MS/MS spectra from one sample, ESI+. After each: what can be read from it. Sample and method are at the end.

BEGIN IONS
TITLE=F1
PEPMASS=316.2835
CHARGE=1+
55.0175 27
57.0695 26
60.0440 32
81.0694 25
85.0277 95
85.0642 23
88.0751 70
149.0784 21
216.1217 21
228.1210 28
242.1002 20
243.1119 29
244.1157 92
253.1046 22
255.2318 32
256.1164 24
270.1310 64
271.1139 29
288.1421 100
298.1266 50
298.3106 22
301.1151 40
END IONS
Composition C18H38NO3+; not identified further. Observed at 12.5 min.

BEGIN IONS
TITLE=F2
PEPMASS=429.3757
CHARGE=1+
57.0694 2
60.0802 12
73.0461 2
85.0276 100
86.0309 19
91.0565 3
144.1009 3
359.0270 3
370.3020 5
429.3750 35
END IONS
Fragments with one fitting formula: 85.0276 C4H5O2+, 60.0802 C3H10N+. Observed at 12.5 min.

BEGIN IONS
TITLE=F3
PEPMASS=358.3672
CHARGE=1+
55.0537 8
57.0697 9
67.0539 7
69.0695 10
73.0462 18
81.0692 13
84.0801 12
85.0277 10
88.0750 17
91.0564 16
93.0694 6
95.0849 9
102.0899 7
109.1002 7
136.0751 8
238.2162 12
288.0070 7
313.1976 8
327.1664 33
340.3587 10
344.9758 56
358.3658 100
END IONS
Fragments with one fitting formula: 136.0751 C8H10NO+, 109.1002 C8H13+, 95.0849 C7H11+, 93.0694 C7H9+, 88.0750 C4H10NO+, 85.0277 C4H5O2+, 84.0801 C5H10N+, 81.0692 C6H9+, 69.0695 C5H9+, 67.0539 C5H7+, 57.0697 C4H9+, 55.0537 C4H7+. Observed at 12.5 min.

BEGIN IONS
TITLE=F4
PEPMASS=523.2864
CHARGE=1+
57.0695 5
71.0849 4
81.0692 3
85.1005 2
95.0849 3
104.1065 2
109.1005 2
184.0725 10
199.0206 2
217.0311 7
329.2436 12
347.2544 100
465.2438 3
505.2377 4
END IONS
Likely formula C26H44O9 ([M+Na]+, ion C26H44NaO9+). Observed at 12.6 min.

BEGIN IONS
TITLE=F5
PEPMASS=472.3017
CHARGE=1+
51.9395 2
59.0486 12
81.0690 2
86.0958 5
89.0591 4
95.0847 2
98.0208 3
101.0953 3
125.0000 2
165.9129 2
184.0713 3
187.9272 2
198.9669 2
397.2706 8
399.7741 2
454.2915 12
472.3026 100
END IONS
Likely glycodeoxycholic acid, CC(CCC(=O)NCC(=O)O)C1CCC2C3CCC4CC(O)CCC4(C)C3CC(O)C12C or a close isomer (C26H43NO5, [M+Na]+). (p = 0.82). Observed at 12.6 min.
Assigned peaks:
- m/z 472.3026 C26H43NNaO5+ precursor
- m/z 397.2706 C26H37O3+
- m/z 184.0713 C10H11NNaO+
- m/z 101.0953 C6H13O+
- m/z 98.0208 C2H5NNaO2+
- m/z 95.0847 C7H11+
- m/z 86.0958 C5H12N+
- m/z 81.0690 C6H9+
- m/z 59.0486 C3H7O+
Chance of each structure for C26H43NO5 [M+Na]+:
- glycodeoxycholic acid, CC(CCC(=O)NCC(=O)O)C1CCC2C3CCC4CC(O)CCC4(C)C3CC(O)C12C: 44%
- Glycohyodeoxycholic acid, CC(CCC(=O)NCC(=O)O)C1CCC2C3CC(O)C4CC(O)CCC4(C)C3CCC12C: 5%
- Glycoursodeoxycholic acid, CC(CCC(=O)NCC(=O)O)C1CCC2C3C(O)CC4CC(O)CCC4(C)C3CCC12C: 4%
- CC(CCC(=O)NCC(=O)O)C1CCC2C3C(O)CC4CCCCC4(C)C3CC(O)C12C (in silico): 3%
- something else: 44%

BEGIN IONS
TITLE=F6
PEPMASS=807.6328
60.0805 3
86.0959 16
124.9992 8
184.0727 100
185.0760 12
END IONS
Tentative composition C45H89N2NaO6P+. (p = 0.77). Observed at 12.7 min.
Assigned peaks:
- m/z 86.0959 C5H12N+

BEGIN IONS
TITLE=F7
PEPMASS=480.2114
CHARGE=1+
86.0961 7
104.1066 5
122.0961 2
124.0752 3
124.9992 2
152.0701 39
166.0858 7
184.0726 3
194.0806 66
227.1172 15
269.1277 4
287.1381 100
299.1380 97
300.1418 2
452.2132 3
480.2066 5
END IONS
Likely formula C26H29N3O6 ([M+H]+, ion C26H30N3O6+). Observed at 12.7 min.

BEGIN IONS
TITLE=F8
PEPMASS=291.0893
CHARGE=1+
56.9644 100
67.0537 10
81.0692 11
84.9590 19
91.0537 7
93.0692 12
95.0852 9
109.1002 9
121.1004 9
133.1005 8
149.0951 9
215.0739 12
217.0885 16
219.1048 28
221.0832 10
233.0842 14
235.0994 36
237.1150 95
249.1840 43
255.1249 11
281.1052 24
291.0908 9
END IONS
Likely calcium adduct ion: CaC14H19O4+. (p = 0.55). Observed at 12.8 min.

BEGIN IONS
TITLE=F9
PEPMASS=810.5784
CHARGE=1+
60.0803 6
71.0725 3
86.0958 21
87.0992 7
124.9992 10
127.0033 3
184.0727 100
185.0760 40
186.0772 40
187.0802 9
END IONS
Fragments with one fitting formula: 86.0958 C5H12N+, 60.0803 C3H10N+. Observed at 12.8 min.

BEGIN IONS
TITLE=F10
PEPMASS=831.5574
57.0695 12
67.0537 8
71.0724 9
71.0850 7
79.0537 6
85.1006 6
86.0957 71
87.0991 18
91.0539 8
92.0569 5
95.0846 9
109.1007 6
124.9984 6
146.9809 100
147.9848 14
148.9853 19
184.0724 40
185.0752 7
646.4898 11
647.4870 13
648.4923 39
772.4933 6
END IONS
Fragments with one fitting formula: 109.1007 C8H13+, 95.0846 C7H11+, 91.0539 C7H7+, 86.0957 C5H12N+, 85.1006 C6H13+, 79.0537 C6H7+, 71.0850 C5H11+, 67.0537 C5H7+, 57.0695 C4H9+. Observed at 12.8 min.

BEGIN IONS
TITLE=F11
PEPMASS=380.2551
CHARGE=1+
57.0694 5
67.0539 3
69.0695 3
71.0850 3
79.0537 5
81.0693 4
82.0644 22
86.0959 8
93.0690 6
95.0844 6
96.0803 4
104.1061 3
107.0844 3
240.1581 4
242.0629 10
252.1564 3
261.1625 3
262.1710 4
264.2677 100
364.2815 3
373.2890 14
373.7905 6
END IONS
Likely the lipid SPBP 18:1;O2 (C18H38NO5P, [M+H]+). Observed at 12.9 min.

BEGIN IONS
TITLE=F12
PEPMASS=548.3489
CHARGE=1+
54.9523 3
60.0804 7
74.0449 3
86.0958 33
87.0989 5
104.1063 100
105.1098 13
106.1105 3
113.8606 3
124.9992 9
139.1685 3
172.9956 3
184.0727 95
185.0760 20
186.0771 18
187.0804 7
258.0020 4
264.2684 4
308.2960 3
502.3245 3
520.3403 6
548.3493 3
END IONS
Fragments with one fitting formula: 104.1063 C5H14NO+, 86.0958 C5H12N+, 60.0804 C3H10N+. Observed at 13.1 min.

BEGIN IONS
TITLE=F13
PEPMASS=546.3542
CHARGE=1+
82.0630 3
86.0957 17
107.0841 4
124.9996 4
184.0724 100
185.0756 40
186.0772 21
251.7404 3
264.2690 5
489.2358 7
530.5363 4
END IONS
Composition C28H53NO7P+; not identified further. Likely class: Glycerophospholipids. This scan alone may not settle the call. (p = 0.97). Observed at 13.1 min.
Assigned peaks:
- m/z 184.0724 C5H15NO4P+
- m/z 124.9996 C2H6O4P+
- m/z 107.0841 C8H11+
- m/z 86.0957 C5H12N+

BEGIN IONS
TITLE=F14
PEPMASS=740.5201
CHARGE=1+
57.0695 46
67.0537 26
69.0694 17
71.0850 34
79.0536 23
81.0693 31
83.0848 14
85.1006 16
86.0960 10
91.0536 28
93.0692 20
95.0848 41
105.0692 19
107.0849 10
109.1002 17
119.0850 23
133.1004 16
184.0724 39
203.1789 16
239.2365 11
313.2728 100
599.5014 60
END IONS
Composition C41H75NO8P+; not identified further. Likely class: Glycerophospholipids. (p = 1.00). Observed at 13.2 min.
Assigned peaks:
- m/z 203.1789 C15H23+
- m/z 184.0724 C5H15NO4P+
- m/z 133.1004 C10H13+
- m/z 119.0850 C9H11+
- m/z 109.1002 C8H13+
- m/z 107.0849 C8H11+
- m/z 105.0692 C8H9+
- m/z 95.0848 C7H11+
- m/z 93.0692 C7H9+
- m/z 91.0536 C7H7+
- m/z 86.0960 C5H12N+
- m/z 85.1006 C6H13+
- m/z 83.0848 C6H11+
- m/z 81.0693 C6H9+
- m/z 79.0536 C6H7+
- m/z 71.0850 C5H11+
- m/z 69.0694 C5H9+
- m/z 67.0537 C5H7+
- m/z 57.0695 C4H9+

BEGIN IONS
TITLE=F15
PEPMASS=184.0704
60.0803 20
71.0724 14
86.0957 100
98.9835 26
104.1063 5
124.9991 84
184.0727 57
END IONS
Fragments with one fitting formula: 60.0803 C3H10N+. Observed at 13.3 min.

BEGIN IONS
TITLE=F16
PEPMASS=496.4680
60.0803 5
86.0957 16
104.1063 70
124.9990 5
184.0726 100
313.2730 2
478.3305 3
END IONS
Fragments with one fitting formula: 104.1063 C5H14NO+, 86.0957 C5H12N+, 60.0803 C3H10N+. Observed at 13.3 min.

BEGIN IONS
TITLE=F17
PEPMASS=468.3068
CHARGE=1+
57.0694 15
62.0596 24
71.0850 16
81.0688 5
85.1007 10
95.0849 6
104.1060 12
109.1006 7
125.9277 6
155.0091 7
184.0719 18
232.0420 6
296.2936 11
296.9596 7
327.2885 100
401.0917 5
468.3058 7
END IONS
Composition C22H47NO7P+; not identified further. Observed at 13.5 min.

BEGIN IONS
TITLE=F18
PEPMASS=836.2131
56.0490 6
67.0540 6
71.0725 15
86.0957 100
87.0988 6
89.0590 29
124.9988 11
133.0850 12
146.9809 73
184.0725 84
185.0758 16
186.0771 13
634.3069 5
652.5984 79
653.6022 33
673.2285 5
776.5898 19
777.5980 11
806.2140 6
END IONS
Fragments with one fitting formula: 133.0850 C6H13O3+, 89.0590 C4H9O2+, 86.0957 C5H12N+, 67.0540 C5H7+, 56.0490 C3H6N+. Observed at 13.5 min.

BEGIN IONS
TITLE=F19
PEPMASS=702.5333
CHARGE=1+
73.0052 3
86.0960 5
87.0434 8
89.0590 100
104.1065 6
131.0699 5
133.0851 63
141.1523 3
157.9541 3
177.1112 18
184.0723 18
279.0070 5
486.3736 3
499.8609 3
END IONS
Likely formula C35H72O12 ([M+NH4]+, ion C35H76NO12+). Likely class: Organooxygen compounds. (p = 0.83). Observed at 13.5 min.
Assigned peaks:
- m/z 184.0723 C9H12O4+•
- m/z 177.1112 C8H17O4+
- m/z 133.0851 C6H13O3+
- m/z 131.0699 C6H11O3+
- m/z 89.0590 C4H9O2+
- m/z 87.0434 C4H7O2+
Chance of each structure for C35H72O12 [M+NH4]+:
- CCCCCCCCCCCCCOCCOCCOCCOCCOCCOCCOCCOCCOCCOCCOCCO: 46%
- CC(C)CCCCCCCCCCOCCOCCOCCOCCOCCOCCOCCOCCOCCOCCOCCO: 4%
- something else: 50%

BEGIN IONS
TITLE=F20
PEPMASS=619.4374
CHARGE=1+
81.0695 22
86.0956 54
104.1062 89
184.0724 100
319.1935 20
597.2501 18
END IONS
Fragments with one fitting formula: 104.1062 C5H14NO+, 86.0956 C5H12N+, 81.0695 C6H9+. Observed at 13.6 min.

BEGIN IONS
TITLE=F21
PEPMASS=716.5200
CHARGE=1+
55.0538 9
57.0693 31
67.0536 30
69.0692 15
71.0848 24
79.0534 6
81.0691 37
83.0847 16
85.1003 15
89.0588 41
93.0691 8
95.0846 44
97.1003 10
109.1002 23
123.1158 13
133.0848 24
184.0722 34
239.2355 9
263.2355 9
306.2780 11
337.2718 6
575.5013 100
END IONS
Composition C39H75NO8P+; not identified further. Likely class: Glycerophospholipids. This scan alone may not settle the call. (p = 0.98). Observed at 13.7 min.
Assigned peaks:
- m/z 337.2718 C21H37O3+
- m/z 306.2780 C20H36NO+
- m/z 263.2355 C18H31O+
- m/z 239.2355 C16H31O+
- m/z 184.0722 C5H15NO4P+
- m/z 123.1158 C9H15+
- m/z 109.1002 C8H13+
- m/z 97.1003 C7H13+
- m/z 95.0846 C7H11+
- m/z 93.0691 C7H9+
- m/z 85.1003 C6H13+
- m/z 83.0847 C6H11+
- m/z 81.0691 C6H9+
- m/z 79.0534 C6H7+
- m/z 71.0848 C5H11+
- m/z 69.0692 C5H9+
- m/z 67.0536 C5H7+
- m/z 57.0693 C4H9+
- m/z 55.0538 C4H7+

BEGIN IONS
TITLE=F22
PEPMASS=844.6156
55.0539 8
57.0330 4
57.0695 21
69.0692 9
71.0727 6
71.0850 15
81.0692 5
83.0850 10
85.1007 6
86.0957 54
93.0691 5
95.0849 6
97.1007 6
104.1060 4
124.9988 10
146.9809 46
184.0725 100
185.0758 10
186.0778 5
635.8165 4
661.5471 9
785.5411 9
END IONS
Tentative composition C48H88NNaO7P+. This ion alone may not settle the call. (p = 0.84). Observed at 13.9 min.
Assigned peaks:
- m/z 785.5411 C45H79NaO7P+
- m/z 146.9809 C2H5NaO4P+
- m/z 104.1060 C5H14NO+
- m/z 97.1007 C7H13+
- m/z 95.0849 C7H11+
- m/z 93.0691 C7H9+
- m/z 86.0957 C5H12N+
- m/z 85.1007 C6H13+
- m/z 83.0850 C6H11+
- m/z 81.0692 C6H9+
- m/z 71.0850 C5H11+
- m/z 69.0692 C5H9+
- m/z 57.0695 C4H9+
- m/z 57.0330 C3H5O+
- m/z 55.0539 C4H7+

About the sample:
Organism or sample type: Homo sapiens
MS platform: Orbitrap Fusion Lumos
Study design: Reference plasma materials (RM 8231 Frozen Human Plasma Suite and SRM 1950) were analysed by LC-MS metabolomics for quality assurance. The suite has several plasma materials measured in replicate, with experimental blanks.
Extract: cold ethanol protein precipitation
Group: suite 2 material C
Material: plasma (NIST RM 8231 suite)
Method: C18 HSS T3, positive mode
Study: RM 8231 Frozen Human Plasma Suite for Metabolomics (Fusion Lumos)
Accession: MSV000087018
